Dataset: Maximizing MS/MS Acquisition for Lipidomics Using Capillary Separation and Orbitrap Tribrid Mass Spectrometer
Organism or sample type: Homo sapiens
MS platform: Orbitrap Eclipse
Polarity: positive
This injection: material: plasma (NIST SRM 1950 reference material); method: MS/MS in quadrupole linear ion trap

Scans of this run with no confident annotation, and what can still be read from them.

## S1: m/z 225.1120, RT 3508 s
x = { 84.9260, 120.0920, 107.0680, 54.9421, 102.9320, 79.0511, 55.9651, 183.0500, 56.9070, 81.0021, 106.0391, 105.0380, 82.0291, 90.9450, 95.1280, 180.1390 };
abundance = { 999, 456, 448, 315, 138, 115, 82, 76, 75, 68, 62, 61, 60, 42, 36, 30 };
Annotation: The ion is C12H17O4+. This scan alone may not settle the call. Some main peaks are unassigned, so the spectrum may be mixed.

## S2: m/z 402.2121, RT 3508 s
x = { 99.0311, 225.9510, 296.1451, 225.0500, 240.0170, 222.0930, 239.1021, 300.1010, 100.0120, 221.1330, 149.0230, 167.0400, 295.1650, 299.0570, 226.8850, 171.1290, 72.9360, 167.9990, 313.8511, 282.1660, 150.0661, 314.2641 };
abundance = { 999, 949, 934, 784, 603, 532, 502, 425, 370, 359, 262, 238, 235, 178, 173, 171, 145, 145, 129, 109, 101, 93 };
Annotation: Ion formula probably C19H32NO8+.

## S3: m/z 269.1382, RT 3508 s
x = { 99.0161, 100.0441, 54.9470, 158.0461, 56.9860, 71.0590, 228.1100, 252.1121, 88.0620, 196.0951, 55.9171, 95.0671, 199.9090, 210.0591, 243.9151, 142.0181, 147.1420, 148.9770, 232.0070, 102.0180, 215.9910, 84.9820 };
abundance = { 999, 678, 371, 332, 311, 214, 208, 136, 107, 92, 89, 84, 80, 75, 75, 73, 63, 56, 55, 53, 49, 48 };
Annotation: Ion formula probably C14H21O5+. Another ion of the same compound would help confirm this. Some main peaks are unassigned, so the spectrum may be mixed.

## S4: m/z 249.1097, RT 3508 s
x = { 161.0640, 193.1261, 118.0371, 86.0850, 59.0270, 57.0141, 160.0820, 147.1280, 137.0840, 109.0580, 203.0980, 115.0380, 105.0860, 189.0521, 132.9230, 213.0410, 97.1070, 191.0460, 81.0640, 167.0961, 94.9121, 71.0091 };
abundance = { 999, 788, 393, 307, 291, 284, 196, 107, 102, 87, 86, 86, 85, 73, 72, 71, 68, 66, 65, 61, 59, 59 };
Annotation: Ion formula probably C12H18NaO4+. Another ion of the same compound would help confirm this. Some main peaks are unassigned, so the spectrum may be mixed.

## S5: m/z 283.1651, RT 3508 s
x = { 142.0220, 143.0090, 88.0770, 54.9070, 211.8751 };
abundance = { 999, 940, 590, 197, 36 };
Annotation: Ion formula probably C14H23N2O4+. This scan alone may not settle the call.

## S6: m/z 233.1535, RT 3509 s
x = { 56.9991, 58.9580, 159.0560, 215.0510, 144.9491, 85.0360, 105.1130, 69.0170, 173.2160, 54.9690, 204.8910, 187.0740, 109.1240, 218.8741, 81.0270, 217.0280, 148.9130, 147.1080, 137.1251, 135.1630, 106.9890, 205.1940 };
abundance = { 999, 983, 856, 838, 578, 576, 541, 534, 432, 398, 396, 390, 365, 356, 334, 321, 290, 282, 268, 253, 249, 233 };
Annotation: Ion formula probably C15H21O2+. This scan alone may not settle the call. Some main peaks are unassigned, so the spectrum may be mixed.

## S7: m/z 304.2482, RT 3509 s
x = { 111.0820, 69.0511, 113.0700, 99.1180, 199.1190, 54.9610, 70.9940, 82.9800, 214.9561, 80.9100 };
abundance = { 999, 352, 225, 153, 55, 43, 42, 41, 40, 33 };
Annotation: The ion is C16H34NO4+. This scan alone may not settle the call. Some main peaks are unassigned, so the spectrum may be mixed.

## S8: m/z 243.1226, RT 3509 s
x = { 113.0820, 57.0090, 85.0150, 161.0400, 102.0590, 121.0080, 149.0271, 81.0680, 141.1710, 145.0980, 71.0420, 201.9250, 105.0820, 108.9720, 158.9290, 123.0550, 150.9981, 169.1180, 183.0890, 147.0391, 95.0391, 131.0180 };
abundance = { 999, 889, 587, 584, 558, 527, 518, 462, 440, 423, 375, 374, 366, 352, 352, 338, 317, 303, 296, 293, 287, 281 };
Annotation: Ion formula probably C12H19O5+. Another ion of the same compound would help confirm this. Some main peaks are unassigned, so the spectrum may be mixed.

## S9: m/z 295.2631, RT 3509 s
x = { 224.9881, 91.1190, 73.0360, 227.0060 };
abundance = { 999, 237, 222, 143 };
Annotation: Reads as siloxane background ion. This scan alone may not settle the call. Confidence 0.93.

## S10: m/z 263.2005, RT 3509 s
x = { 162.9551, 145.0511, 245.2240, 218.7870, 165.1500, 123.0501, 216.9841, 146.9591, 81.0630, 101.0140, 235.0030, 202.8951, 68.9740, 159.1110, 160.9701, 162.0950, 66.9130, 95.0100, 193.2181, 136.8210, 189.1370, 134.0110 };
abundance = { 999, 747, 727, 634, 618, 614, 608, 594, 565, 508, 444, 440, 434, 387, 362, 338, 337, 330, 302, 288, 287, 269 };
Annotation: Ion formula probably C17H27O2+. Some main peaks are unassigned, so the spectrum may be mixed.

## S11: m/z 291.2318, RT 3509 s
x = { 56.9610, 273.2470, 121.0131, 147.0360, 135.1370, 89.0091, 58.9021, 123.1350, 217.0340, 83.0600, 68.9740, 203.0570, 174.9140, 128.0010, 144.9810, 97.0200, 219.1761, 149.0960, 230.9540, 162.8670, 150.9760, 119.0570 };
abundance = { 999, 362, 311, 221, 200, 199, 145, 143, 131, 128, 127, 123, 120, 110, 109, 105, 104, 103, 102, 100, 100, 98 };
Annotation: Ion formula probably C19H31O2+. Some main peaks are unassigned, so the spectrum may be mixed.

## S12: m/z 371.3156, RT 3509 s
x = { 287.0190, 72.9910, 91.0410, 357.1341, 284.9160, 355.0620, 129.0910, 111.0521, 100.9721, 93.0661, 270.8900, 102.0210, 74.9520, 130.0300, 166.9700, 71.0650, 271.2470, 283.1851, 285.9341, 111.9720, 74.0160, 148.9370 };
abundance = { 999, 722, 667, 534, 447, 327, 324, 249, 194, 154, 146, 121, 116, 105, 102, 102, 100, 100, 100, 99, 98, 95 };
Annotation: Ion formula probably C22H43O4+. Some main peaks are unassigned, so the spectrum may be mixed.

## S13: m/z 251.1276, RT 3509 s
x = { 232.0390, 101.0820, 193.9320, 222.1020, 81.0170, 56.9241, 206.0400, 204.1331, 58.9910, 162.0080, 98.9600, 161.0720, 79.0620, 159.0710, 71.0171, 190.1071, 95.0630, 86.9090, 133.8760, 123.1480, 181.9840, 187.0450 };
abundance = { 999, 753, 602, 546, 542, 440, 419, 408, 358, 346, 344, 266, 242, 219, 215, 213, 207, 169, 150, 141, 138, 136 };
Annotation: The ion is C14H19O4+. This scan alone may not settle the call. Some main peaks are unassigned, so the spectrum may be mixed.

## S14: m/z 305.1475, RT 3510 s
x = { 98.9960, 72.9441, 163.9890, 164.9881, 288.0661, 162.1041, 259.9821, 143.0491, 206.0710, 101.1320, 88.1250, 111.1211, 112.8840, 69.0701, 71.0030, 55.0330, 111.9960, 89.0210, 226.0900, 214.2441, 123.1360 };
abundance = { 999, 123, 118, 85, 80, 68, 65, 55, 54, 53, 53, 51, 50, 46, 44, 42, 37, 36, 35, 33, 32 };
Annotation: Ion formula probably C14H22N2NaO4+. This scan alone may not settle the call. Confidence 0.76.
Peaks:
  143.0491: C10H7O+
  101.1320: C7H17+
  98.9960: C4N2Na+
  69.0701: C5H9+

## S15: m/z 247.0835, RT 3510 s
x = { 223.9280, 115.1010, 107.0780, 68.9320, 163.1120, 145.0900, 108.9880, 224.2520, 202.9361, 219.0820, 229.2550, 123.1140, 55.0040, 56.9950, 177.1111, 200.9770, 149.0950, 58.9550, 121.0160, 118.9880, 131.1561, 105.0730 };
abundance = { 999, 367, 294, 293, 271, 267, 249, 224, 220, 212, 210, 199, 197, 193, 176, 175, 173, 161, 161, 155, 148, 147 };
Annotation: Unknown.

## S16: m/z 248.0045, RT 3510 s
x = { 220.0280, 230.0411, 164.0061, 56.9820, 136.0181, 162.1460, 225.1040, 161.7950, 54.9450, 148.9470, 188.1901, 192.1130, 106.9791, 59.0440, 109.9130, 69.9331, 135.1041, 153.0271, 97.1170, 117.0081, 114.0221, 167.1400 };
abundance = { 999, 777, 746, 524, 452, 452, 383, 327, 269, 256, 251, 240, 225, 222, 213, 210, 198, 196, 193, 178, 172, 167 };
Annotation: Not annotated.

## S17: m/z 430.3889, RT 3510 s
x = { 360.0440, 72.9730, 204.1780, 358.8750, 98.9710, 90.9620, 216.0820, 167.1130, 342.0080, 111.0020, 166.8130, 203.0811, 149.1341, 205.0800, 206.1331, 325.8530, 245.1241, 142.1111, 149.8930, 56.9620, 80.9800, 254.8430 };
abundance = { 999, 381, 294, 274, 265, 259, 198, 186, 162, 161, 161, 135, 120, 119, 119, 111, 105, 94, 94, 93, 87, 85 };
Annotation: Unassigned.

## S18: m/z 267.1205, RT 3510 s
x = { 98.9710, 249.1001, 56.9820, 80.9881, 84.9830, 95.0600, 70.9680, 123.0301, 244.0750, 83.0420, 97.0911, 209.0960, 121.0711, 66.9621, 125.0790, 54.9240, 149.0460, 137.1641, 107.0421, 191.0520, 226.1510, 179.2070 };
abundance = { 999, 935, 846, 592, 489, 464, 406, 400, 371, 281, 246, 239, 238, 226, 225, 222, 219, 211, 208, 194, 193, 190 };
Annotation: Unknown.

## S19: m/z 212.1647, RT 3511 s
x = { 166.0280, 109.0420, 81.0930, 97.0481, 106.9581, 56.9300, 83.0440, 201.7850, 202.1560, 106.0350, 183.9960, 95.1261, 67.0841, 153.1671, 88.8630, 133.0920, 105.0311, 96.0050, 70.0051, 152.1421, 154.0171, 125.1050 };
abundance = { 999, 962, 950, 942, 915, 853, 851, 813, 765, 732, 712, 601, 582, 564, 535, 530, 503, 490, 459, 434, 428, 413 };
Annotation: Ion formula probably C12H22NO2+.

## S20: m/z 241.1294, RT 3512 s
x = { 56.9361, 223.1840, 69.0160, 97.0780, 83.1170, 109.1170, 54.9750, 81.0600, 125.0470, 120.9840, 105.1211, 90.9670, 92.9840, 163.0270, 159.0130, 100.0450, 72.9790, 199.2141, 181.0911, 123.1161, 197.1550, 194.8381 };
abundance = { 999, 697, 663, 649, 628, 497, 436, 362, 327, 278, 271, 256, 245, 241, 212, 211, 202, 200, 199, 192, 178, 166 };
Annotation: Unknown.

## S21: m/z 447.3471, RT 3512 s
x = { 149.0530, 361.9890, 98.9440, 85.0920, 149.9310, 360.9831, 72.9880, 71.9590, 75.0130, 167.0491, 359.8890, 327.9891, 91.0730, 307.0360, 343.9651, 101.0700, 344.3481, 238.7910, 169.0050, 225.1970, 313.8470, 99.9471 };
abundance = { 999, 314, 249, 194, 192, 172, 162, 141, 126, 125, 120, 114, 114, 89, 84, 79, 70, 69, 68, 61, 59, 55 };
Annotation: Ion formula probably C28H47O4+. Some main peaks are unassigned, so the spectrum may be mixed.

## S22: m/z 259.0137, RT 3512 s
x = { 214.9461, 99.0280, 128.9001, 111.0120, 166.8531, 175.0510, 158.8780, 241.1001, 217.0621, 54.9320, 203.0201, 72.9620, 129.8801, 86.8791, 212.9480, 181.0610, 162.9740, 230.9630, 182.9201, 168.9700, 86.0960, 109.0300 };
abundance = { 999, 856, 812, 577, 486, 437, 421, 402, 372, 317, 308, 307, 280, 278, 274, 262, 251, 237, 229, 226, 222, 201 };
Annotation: Not annotated.
